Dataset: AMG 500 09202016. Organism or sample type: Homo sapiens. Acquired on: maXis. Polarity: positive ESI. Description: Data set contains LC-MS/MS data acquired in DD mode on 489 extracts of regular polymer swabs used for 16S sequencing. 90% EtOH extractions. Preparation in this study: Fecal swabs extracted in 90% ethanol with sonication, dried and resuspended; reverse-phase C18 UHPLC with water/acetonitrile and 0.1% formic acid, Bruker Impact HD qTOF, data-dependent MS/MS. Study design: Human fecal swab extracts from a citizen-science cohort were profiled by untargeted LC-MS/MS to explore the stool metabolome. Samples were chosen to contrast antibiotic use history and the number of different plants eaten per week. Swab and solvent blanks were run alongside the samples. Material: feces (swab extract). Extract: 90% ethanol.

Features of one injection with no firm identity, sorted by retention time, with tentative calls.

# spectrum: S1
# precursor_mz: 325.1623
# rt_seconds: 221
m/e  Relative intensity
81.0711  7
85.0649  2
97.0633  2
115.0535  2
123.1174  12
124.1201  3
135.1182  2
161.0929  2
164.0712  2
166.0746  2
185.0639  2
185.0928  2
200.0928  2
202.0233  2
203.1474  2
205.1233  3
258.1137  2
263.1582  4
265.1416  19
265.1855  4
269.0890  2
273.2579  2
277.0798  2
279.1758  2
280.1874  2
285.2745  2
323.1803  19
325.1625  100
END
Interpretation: Low-mass fragments fit 115.0535 C9H7+, 85.0649 C5H9O+. No confident formula. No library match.

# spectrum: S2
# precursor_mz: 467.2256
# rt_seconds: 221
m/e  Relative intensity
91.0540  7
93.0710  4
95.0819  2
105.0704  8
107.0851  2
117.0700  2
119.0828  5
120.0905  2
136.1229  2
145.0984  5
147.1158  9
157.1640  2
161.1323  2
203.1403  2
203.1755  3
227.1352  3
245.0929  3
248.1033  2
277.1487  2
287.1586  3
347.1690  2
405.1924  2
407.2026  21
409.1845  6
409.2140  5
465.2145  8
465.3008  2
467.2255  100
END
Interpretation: Mass differences fit C2H4O2 to 407.2026. Low-mass fragments fit 147.1158 C11H15+, 107.0851 C8H11+, 91.0540 C7H7+. No confident formula. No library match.

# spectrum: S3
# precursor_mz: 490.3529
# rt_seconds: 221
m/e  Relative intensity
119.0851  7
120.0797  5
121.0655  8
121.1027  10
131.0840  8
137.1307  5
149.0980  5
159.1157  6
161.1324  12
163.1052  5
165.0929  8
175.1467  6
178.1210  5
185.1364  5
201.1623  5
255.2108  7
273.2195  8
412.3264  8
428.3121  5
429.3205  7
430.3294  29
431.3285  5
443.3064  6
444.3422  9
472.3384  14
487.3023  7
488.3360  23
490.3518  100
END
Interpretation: Ion formula C29H48NO5+; adduct and structure open.

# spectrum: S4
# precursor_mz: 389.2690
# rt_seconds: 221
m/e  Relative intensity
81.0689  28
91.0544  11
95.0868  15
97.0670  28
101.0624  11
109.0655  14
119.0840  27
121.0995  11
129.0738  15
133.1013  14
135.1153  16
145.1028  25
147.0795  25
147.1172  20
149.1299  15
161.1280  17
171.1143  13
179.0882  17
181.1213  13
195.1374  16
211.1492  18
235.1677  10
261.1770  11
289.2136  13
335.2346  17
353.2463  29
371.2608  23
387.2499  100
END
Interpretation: Mass differences fit 2 H2O to 353.2463, 3 H2O to 335.2346. Ranked ion formulas (unconfirmed): C24H37O4+, score 0.87. Under C24H37O4+: assigned ions: 353.2463 C24H33O2+, 335.2346 C24H31O+, 289.2136 C19H29O2+, 235.1677 C15H23O2+, 195.1374 C12H19O2+, 181.1213 C11H17O2+, 147.0795 C10H11O+, 135.1153 C10H15+, 133.1013 C10H13+, 121.0995 C9H13+, 119.0840 C9H11+, 91.0544 C7H7+, 81.0689 C6H9+. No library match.

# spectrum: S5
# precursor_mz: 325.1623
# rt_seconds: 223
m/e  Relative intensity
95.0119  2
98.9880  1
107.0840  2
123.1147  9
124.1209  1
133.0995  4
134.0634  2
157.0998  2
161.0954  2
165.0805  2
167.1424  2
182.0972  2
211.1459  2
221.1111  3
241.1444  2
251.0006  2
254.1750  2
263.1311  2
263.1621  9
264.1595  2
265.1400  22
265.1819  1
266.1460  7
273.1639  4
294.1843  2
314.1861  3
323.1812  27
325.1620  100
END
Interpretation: Best ion formula, uncertain: C15H26NaO6+. A better scan would help confirm this.

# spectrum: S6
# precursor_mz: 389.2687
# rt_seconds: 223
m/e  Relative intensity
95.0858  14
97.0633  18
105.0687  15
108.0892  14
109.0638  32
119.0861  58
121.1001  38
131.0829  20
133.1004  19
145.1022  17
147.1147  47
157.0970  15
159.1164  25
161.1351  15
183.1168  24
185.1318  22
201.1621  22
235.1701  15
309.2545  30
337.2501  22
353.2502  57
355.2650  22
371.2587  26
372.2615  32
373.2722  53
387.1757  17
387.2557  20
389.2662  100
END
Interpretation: Ion formula C24H37O4+; adduct and structure open.

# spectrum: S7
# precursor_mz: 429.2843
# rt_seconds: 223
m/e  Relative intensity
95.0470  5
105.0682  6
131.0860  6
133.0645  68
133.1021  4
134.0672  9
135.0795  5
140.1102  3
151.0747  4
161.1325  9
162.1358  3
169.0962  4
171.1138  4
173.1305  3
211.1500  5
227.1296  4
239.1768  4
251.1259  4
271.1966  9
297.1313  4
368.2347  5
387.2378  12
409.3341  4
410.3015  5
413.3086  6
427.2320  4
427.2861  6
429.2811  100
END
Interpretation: Low-mass fragments fit 169.0962 C8H13N2O2+, 151.0747 C9H11O2+, 135.0795 C9H11O+. No confident formula. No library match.

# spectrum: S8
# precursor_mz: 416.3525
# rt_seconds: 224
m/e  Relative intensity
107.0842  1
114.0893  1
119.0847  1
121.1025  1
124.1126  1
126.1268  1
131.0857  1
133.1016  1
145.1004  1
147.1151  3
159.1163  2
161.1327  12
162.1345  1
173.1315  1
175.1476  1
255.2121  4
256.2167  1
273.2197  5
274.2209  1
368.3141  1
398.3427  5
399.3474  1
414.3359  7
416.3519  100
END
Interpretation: Ion formula C27H46NO2+; adduct and structure open. A better scan would help confirm this.

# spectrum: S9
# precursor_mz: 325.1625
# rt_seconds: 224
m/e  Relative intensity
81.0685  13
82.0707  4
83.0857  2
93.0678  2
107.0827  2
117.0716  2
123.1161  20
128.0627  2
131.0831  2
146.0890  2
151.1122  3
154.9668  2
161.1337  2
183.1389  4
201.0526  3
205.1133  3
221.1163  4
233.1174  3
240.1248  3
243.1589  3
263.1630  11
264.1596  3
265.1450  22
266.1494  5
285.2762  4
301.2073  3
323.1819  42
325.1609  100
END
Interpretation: Best ion formula, uncertain: C15H26NaO6+. A better scan would help confirm this.

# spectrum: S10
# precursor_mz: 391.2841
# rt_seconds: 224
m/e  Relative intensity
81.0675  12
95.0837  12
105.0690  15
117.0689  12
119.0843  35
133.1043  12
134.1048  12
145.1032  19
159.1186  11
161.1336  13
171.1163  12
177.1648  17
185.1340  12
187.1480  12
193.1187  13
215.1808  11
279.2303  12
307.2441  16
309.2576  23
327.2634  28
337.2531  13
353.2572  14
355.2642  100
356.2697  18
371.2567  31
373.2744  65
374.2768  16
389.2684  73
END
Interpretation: Ion formula C24H39O4+; adduct and structure open. A better scan would help confirm this.

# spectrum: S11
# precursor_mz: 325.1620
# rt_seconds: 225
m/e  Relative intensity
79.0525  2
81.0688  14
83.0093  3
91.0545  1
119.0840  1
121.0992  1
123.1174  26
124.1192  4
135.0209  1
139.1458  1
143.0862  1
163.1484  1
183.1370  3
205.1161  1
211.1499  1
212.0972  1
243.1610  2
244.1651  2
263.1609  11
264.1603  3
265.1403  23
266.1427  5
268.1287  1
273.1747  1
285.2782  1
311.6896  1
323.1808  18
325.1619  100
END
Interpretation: Best ion formula, uncertain: C15H26NaO6+. A better scan would help confirm this.

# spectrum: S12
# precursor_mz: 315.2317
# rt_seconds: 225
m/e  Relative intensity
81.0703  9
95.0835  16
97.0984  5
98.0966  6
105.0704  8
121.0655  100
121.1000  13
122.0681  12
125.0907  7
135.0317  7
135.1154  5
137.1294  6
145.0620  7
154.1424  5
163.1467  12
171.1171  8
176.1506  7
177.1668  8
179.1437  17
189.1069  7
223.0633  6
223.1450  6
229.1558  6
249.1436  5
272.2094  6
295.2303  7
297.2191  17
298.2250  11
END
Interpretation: Best ion formula, uncertain: C21H31O2+.

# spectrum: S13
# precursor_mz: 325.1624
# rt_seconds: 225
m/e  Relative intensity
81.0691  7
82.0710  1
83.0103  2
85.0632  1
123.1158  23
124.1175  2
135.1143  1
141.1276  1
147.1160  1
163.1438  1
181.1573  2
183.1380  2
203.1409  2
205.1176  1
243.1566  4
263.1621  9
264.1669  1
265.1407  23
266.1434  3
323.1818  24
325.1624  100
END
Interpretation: Mass differences fit C2H4O2 to 265.1407. Low-mass fragments fit 123.1158 C9H15+, 81.0691 C6H9+. No confident formula. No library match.

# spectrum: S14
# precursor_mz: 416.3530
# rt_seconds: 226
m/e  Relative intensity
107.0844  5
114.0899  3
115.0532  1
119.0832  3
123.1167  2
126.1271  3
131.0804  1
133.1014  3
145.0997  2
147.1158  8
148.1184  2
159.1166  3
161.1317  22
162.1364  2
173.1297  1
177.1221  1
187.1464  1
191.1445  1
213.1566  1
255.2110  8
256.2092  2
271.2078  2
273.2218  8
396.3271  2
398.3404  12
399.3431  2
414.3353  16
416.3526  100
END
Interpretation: Mass differences fit H2O to 398.3404. Ranked ion formulas (unconfirmed): C27H46NO2+, score 0.90. If right, neutral C27H45NO2, [M+H]+. Under C27H46NO2+: fragments: 398.3404 C27H44NO+, 187.1464 C14H19+, 161.1317 C12H17+, 159.1166 C12H15+, 147.1158 C11H15+, 145.0997 C11H13+, 126.1271 C8H16N+, 123.1167 C9H15+, 115.0532 C9H7+, 114.0899 C6H12NO+, 107.0844 C8H11+. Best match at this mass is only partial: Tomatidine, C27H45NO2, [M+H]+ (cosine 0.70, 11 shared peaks).

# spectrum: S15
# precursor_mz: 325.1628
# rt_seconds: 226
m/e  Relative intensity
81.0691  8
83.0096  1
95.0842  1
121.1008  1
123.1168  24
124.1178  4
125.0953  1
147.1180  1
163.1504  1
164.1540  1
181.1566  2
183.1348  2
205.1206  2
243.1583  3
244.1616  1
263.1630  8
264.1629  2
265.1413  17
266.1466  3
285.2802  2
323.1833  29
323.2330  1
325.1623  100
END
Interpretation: Mass differences fit C2H4O2 to 265.1413. Low-mass fragments fit 123.1168 C9H15+, 81.0691 C6H9+. No confident formula. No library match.

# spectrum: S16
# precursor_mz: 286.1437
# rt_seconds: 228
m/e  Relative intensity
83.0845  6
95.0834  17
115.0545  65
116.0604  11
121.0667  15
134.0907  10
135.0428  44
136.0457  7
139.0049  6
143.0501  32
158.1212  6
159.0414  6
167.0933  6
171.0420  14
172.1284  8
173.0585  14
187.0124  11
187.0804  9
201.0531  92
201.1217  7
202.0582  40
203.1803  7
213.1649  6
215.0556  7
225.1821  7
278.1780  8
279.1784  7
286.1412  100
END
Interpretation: Ion formula C17H20NO3+; adduct and structure open. A better scan would help confirm this.
Peaks: 286.1412 precursor; 201.0531 C12H9O3+ (loss of C5H11N); 173.0585 C11H9O2+; 135.0428 C8H7O2+; 115.0545 C9H7+; 83.0845 C6H11+

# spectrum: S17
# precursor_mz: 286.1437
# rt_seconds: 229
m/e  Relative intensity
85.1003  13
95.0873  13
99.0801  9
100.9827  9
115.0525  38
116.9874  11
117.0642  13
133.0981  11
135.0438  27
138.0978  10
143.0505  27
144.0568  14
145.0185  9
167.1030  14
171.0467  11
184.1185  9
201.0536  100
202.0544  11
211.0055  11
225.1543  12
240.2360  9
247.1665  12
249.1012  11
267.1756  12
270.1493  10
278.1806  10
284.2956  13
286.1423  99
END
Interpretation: Ion formula C17H20NO3+; adduct and structure open.

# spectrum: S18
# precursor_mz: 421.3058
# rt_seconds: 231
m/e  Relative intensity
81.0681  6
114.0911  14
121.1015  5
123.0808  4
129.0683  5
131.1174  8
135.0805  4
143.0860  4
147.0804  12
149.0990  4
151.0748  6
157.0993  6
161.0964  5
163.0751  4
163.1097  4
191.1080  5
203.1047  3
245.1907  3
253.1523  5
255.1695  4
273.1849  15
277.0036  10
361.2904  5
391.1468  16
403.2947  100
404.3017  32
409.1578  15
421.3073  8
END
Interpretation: Best ion formula, uncertain: C24H41N2O4+.
Peaks: 421.3073 precursor; 404.3017 C24H40N2O3+•; 403.2947 C24H39N2O3+ (loss of H2O); 253.1523 C13H21N2O3+; 157.0993 C12H13+; 151.0748 C9H11O2+; 147.0804 C10H11O+; 135.0805 C9H11O+; 131.1174 C6H15N2O+; 129.0683 C10H9+; 114.0911 C6H12NO+
Ranked candidates: Edifolone, CC12CCC3C(CC=C4CC5(CCC43CCN)OCCO5)C1CCC21OCCO1 as [M+NH4]+ (10%); CCC1CC2CCCC(C2)C12OOC1(CCCC(CC(=O)N3CCN(C)CC3)C1)O2 as [M+H]+ (3%); none of these (87%)

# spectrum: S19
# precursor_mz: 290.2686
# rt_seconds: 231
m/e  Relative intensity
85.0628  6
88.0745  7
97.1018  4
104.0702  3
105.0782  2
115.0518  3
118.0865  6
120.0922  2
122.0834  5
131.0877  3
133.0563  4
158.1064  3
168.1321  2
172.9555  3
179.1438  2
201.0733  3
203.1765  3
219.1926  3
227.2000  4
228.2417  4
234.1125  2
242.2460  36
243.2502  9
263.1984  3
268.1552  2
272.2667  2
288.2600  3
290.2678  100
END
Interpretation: Best ion formula, uncertain: C16H36NO3+.
Peaks: 290.2678 precursor; 242.2460 C15H32NO+ (loss of CH4O2); 227.2000 C14H27O2+ (loss of C2H9NO); 118.0865 C5H12NO2+; 104.0702 C4H10NO2+; 88.0745 C4H10NO+
